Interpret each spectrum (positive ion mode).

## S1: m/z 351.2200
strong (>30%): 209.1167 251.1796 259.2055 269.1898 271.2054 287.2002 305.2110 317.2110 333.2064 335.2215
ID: No formula scored well. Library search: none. Observed at 253 s.

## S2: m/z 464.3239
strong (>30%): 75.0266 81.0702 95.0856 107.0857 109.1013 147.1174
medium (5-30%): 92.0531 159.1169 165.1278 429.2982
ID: By mass alone: 159.1169 C12H15+, 147.1174 C11H15+, 109.1013 C8H13+, 107.0857 C8H11+, 95.0856 C7H11+, 81.0702 C6H9+. No formula scored well. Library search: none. Observed at 254 s.

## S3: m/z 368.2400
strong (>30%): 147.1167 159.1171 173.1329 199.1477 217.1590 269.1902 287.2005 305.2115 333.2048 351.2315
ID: Ion C20H34NO5+, likely [M+NH4]+ of C20H30O5; structure open. Observed at 250 s.
Peaks:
- 147.1167 = C11H15+
- 159.1171 = C12H15+
- 173.1329 = C13H17+
- 199.1477 = C15H19+
- 217.1590 = C15H21O+
- 269.1902 = C19H25O+ (CH9NO4 lost)
- 287.2005 = C19H27O2+ (CH7NO3 lost)
- 305.2115 = C19H29O3+ (CH5NO2 lost)
- 333.2048 = C20H29O4+ (H2O + NH3 lost)

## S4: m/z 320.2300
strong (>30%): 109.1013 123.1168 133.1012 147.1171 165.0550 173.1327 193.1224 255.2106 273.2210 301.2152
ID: Ion C20H31O3+, likely [M+H]+ of C20H30O3; structure open. The selected precursor is its M+1 isotope peak. Observed at 251 s.

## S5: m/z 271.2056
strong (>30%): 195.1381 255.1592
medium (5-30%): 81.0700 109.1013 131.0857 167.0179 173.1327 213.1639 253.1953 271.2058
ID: Tentative composition C19H27O+. Some main peaks are unassigned, so the spectrum may be mixed. Observed at 251 s.

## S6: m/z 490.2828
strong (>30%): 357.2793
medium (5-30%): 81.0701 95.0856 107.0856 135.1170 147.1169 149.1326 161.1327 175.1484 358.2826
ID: Ion formula C24H44NO7S+; adduct and structure open. Observed at 253 s.

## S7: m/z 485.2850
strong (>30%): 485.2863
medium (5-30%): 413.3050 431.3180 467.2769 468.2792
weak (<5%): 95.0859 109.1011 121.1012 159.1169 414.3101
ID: Ion C27H42NaO6+, likely [M+Na]+ of C27H42O6; structure open. This scan alone may not settle the call. Observed at 247 s.
Peaks:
- 95.0859 = C7H11+
- 109.1011 = C8H13+
- 121.1012 = C9H13+
- 159.1169 = C12H15+
- 467.2769 = C27H40NaO5+ (H2O lost)
- 485.2863 = precursor

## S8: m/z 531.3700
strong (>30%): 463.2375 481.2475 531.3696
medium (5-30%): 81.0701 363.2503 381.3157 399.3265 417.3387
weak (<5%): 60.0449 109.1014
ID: Tentative composition C32H51O6+. This scan alone may not settle the call. Observed at 253 s.

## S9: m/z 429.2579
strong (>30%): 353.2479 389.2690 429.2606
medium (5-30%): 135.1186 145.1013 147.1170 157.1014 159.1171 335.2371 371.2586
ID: Tentatively CC(CCC(=O)O)C1CCC2C3C(=O)C(O)C4CC(O)CCC4(C)C3CCC12C or a related isomer (C24H38O5, [M+Na]+). Class: Steroids and steroid derivatives. Observed at 254 s.
Peaks:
- 145.1013 = C11H13+
- 147.1170 = C11H15+
- 157.1014 = C12H13+
- 159.1171 = C12H15+
- 429.2606 = precursor

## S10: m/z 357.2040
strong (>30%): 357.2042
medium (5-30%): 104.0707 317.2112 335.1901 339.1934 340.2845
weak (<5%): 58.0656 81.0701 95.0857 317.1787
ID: Tentative composition C20H30NaO4+. Observed at 248 s.
Peaks:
- 81.0701 = C6H9+
- 95.0857 = C7H11+
- 339.1934 = C20H28NaO3+ (H2O lost)
- 357.2042 = precursor

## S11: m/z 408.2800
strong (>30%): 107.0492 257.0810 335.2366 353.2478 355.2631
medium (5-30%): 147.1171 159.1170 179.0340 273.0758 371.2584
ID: By mass alone: 159.1170 C12H15+, 147.1171 C11H15+. No formula scored well. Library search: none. Observed at 250 s.

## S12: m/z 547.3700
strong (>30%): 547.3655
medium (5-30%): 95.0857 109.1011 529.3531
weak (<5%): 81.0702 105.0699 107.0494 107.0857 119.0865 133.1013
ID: By mass alone: 133.1013 C10H13+, 119.0865 C9H11+, 109.1011 C8H13+, 107.0857 C8H11+, 105.0699 C8H9+, 95.0857 C7H11+, 81.0702 C6H9+. No formula scored well. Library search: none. Observed at 248 s.

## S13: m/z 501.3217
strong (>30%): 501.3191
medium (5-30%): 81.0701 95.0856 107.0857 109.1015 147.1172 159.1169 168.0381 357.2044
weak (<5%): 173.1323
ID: Tentative composition C28H46NaO6+. Observed at 249 s.
Peaks:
- 81.0701 = C6H9+
- 95.0856 = C7H11+
- 107.0857 = C8H11+
- 109.1015 = C8H13+
- 147.1172 = C11H15+
- 159.1169 = C12H15+
- 173.1323 = C13H17+
- 357.2044 = C20H30NaO4+
- 501.3191 = precursor

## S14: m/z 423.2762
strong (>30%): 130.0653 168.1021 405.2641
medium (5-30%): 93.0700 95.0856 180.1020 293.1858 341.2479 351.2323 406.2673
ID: Ion formula C24H39O6+; adduct and structure open. This scan alone may not settle the call. Some main peaks are unassigned, so the spectrum may be mixed. Observed at 252 s.

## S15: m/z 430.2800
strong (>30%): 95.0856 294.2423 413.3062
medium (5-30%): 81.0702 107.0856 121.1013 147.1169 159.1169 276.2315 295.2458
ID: Tentative composition C22H40NO7+. Observed at 250 s.
Peaks:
- 81.0702 = C6H9+
- 95.0856 = C7H11+
- 107.0856 = C8H11+
- 121.1013 = C9H13+
- 147.1169 = C11H15+
- 159.1169 = C12H15+
- 276.2315 = C18H30NO+
- 294.2423 = C18H32NO2+

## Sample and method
Sample origin: Rattus norvegicus
Mass spectrometer: Q Exactive
Material: feces
Dataset: ONR RatStudy
